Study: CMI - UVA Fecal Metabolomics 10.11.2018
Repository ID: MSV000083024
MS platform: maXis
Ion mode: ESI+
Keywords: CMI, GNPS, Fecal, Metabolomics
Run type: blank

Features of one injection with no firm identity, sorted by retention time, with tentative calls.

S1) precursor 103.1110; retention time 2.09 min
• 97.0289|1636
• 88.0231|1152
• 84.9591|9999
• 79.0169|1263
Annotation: Tentative composition C6H15O+. Much of the strong signal is not assigned to this ion.

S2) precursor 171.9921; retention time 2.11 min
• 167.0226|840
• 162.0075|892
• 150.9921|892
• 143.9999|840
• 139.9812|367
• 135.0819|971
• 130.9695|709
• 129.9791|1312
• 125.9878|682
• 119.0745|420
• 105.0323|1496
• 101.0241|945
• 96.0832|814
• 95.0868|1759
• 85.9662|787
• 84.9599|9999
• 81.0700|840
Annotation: No confident match or formula.

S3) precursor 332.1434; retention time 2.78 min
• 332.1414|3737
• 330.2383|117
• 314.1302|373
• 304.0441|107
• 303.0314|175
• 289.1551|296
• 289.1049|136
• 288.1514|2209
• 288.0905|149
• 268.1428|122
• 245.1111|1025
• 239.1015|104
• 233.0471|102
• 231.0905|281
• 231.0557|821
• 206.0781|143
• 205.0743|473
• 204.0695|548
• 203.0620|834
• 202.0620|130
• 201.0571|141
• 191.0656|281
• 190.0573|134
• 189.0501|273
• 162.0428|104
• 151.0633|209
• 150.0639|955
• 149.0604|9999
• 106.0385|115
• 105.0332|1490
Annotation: Likely formula C17H18FN3O3 ([M+H]+, ion C17H19FN3O3+). This scan alone may not settle the call. (p = 0.77).
Peak formulas, by exact mass: 105.0332 C7H5O+ | 231.0557 C12H8FN2O2+ | 288.1514 C16H19FN3O+ (CO2 lost) | 332.1414 C17H19FN3O3+ precursor
